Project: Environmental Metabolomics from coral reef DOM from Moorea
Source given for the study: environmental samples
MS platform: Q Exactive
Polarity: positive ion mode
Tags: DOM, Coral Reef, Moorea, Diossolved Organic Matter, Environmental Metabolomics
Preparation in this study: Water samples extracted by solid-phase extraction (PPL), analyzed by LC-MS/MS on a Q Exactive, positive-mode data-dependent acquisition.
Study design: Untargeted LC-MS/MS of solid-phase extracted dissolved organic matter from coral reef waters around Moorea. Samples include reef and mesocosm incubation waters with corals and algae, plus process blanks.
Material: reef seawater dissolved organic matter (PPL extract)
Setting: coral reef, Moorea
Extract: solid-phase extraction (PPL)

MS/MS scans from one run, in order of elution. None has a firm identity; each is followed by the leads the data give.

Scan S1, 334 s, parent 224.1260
224.127 / 100 precursor; 89.060 / 22 C4H9O2+; 192.102 / 11; 151.096 / 8; 207.160 / 8; 164.106 / 7; 133.086 / 7 C6H13O3+ (loss of C4H6NNa); 192.065 / 5; 164.069 / 4 C7H11NNaO2+ (loss of C3H8O); 182.082 / 4; 150.092 / 4 C9H12NO+ (loss of CH7NaO2); 145.123 / 3 C8H17O2+ (loss of C2H2NNaO); 192.139 / 3; 101.096 / 3 C6H13O+; 150.055 / 2; 183.066 / 2; 108.089 / 2; 206.156 / 2; 206.126 / 2; 119.086 / 2 C9H11+; 118.050 / 2 C4H8NO3+; 210.077 / 1; 105.070 / 1 C8H9+; 168.102 / 1 C9H14NO2+ (loss of CH5NaO); 122.060 / 1 C7H8NO+; 178.122 / 1; 147.081 / 1 C10H11O+ (loss of H8NNaO2); 136.121 / 1
Annotation: Best ion formula, uncertain: C10H19NNaO3+. (p = 0.64)

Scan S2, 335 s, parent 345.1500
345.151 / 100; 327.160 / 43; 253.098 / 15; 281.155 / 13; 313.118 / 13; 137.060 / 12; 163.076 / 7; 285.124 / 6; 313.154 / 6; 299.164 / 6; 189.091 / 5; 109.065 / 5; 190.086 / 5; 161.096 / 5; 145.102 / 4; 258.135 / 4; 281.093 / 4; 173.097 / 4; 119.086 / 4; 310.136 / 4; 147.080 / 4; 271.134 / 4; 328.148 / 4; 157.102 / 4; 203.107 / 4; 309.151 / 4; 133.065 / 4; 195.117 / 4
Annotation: Low-mass fragments fit 157.102 C12H13+, 145.102 C11H13+, 119.086 C9H11+, 109.065 C7H9O+.

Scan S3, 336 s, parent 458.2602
117.055 / 100 C5H9O3+; 99.044 / 80 C5H7O2+; 87.044 / 43 C4H7O2+; 131.070 / 23 C6H11O3+; 161.081 / 10 C7H13O4+; 175.097 / 6 C8H15O4+; 458.260 / 5 precursor; 143.070 / 1; 249.133 / 1; 89.060 / 1; 103.075 / 1; 409.206 / 1
Annotation: [M+NH4]+ of C19H36O11; a weak lead is COC(=O)CCOCCOCCOCCOCCOCCOCCOCC(=O)OC or something close to it. Likely class: Carboxylic acids and derivatives. (p = 0.51).
Ranked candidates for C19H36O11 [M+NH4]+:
  COC(=O)CCOCCOCCOCCOCCOCCOCCOCCC(=O)O (22%)
  COC(=O)CCOCCOCCOCCOCCOCCOCCOCC(=O)OC (14%)
  not listed (64%)

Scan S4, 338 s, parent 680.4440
89.060 / 100 C4H9O2+; 133.086 / 71 C6H13O3+; 99.081 / 22 C6H11O+; 87.044 / 20 C4H7O2+; 177.112 / 17 C8H17O4+; 143.107 / 13 C8H15O2+; 187.133 / 11 C10H19O3+; 81.070 / 11 C6H9+; 663.417 / 5 C30H63O15+ (loss of NH3); 131.070 / 5 C6H11O3+; 231.159 / 4; 113.096 / 4; 107.070 / 3; 195.123 / 3; 151.097 / 2; 83.086 / 2; 221.138 / 2; 447.348 / 2; 283.175 / 2; 327.201 / 2; 175.097 / 2; 337.222 / 2; 103.076 / 2; 239.150 / 2; 275.186 / 2; 85.065 / 1; 117.091 / 1; 141.091 / 1
Annotation: [M+NH4]+ of C30H62O15; a weak lead is OCCOCCOCCOCCOCCOCCOCCCCOCCOCCOCCOCCOCCOCCOCCO or something close to it. Likely class: Organooxygen compounds. (p = 0.52).
Ranked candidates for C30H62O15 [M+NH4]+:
  CCOCCOCCOCCOCCOCCOCCOCCOCCOCCOCCOCCOCCOCCOCCO (30%)
  OCCOCCOCCOCCOCCOCCOCCCCOCCOCCOCCOCCOCCOCCOCCO (17%)
  not listed (53%)

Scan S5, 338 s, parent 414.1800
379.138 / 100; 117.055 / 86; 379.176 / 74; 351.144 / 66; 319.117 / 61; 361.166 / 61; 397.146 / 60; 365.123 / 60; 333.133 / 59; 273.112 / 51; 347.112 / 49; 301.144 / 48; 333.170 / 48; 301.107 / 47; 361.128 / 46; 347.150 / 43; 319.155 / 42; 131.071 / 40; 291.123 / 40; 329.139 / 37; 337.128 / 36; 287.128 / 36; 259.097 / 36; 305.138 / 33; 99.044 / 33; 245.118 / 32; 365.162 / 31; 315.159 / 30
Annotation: Likely metal adduct ion. (p = 0.67)

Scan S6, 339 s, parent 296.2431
113.060 / 100 C6H9O2+; 117.055 / 74 C5H9O3+; 247.118 / 10; 129.091 / 10 C7H13O2+; 133.086 / 8 C6H13O3+; 101.060 / 8 C5H9O2+; 264.124 / 7; 89.060 / 7 C4H9O2+; 236.130 / 7; 222.113 / 6; 145.086 / 5 C7H13O3+; 278.141 / 4; 236.093 / 4; 251.186 / 4 C12H27O5+ (loss of C2H7N); 265.128 / 4; 161.081 / 4; 279.118 / 3; 246.113 / 3; 218.117 / 3; 87.044 / 3; 97.065 / 2; 162.090 / 2; 279.149 / 2; 204.065 / 2; 247.154 / 2; 125.060 / 2; 250.145 / 2; 261.113 / 2
Annotation: Best ion formula, uncertain: C14H34NO5+. The call may need more than this one scan. (p = 0.60)

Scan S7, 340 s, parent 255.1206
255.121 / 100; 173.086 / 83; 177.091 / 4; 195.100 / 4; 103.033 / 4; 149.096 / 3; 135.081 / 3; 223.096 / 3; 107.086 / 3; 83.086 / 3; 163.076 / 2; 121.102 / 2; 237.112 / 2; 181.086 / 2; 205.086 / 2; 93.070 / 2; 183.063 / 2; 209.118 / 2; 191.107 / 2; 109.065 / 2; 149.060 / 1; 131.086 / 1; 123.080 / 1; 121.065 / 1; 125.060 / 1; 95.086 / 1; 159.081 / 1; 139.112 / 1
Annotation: Best ion formula, uncertain: C11H20NaO5+. A better scan would help confirm this.

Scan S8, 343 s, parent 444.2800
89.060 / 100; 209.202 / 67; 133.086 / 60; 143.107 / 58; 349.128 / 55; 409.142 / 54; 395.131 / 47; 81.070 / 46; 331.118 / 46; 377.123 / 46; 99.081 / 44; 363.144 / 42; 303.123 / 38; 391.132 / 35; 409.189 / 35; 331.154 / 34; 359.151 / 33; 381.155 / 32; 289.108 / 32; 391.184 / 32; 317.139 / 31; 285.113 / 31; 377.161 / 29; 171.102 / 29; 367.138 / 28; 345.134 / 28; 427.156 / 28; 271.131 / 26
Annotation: Ion formula C19H42NO10+; adduct and structure open. A better scan would help confirm this. Much of the strong signal is not assigned to this ion.
